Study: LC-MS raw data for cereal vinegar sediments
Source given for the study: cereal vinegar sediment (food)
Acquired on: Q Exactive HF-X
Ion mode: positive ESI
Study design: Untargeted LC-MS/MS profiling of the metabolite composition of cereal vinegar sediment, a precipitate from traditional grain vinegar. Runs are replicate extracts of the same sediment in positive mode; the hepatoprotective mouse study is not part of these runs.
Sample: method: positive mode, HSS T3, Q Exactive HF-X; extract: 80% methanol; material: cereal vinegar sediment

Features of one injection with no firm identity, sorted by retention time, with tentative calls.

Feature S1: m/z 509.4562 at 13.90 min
strong (>30%): 57.0707 [C4H9+] 60.0451 67.0550 [C5H7+] 69.0707 [C5H9+] 71.0863 [C5H11+] 81.0707 [C6H9+] 83.0863 [C6H11+] 85.1021 [C6H13+] 95.0862 [C7H11+] 97.1017 [C7H13+] 109.1018 [C8H13+] 123.1173 [C9H15+] 256.2637 491.5033
Which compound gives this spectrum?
Tentative composition C32H61O4+.

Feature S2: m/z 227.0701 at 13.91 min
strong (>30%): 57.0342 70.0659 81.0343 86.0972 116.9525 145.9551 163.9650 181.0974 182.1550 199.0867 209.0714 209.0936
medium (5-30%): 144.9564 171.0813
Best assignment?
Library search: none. Formula: undetermined. Fragments with one fitting formula: 86.0972 C5H12N+, 81.0343 C5H5O+, 70.0659 C4H8N+, 57.0342 C3H5O+. Possible markers: 86.0972 (leucine or isoleucine immonium), 70.0659 (proline immonium).

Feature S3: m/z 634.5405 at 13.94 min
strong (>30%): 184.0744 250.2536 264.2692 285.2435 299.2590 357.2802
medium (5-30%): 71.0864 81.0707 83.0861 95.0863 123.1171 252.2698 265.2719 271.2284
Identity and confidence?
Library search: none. Ranked ion formulas (unconfirmed): C39H72NO5+ (score 0.80, explains 83%). If C39H72NO5+: main product ions: 299.2590 C18H35O3+, 285.2435 C17H33O3+, 271.2284 C16H31O3+, 264.2692 C18H34N+, 252.2698 C17H34N+, 250.2536 C17H32N+, 123.1171 C9H15+, 95.0863 C7H11+, 83.0861 C6H11+, 81.0707 C6H9+, 71.0864 C5H11+.

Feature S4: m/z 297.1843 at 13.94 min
strong (>30%): 81.0708 [C6H9+] 95.0862 [C7H11+] 256.2636 297.1861 [precursor]
medium (5-30%): 57.0707 [C4H9+] 69.0708 [C5H9+] 71.0863 [C5H11+] 83.0864 [C6H11+] 97.1019 [C7H13+] 109.1018 [C8H13+ (loss of C12H12O2)] 121.1015 [C9H13+ (loss of C11H12O2)] 135.1171 [C10H15+ (loss of C10H10O2)] 185.1331 [C14H17+ (loss of C6H8O2)] 269.1904 [C19H25O+ (loss of CO)]
What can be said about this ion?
Tentative composition C20H25O2+.

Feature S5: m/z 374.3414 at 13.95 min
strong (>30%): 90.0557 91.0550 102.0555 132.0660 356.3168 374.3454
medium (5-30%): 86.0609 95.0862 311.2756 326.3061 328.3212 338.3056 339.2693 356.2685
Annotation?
Tentative composition C25H44NO+. Some main peaks are unassigned, so the spectrum may be mixed.

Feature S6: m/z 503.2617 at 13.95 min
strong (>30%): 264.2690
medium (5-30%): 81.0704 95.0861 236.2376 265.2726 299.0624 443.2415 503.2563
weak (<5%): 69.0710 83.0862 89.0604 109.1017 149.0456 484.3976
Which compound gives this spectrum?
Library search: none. Formula: undetermined. Fragments with one fitting formula: 95.0861 C7H11+, 81.0704 C6H9+.

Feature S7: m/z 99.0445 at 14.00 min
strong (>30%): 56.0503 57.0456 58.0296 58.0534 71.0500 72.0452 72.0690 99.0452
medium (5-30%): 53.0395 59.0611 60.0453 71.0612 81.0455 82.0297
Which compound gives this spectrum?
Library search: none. Formula: undetermined. Losses from the precursor: CO to 71.0500, CH2O2 to 53.0395. Fragments with one fitting formula: 71.0500 C4H7O+, 58.0296 C2H4NO+, 57.0456 C2H5N2+, 53.0395 C4H5+.

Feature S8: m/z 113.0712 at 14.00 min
strong (>30%): 83.0611 [C4H7N2+ (loss of CH2O)]
medium (5-30%): 54.0347 [C3H4N+ (loss of C2H5NO)] 70.0296 [C3H4NO+ (loss of C2H5N)] 113.0717 [precursor]
weak (<5%): 95.0610 96.0088
What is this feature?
Likely formula C5H8N2O ([M+H]+, ion C5H9N2O+).
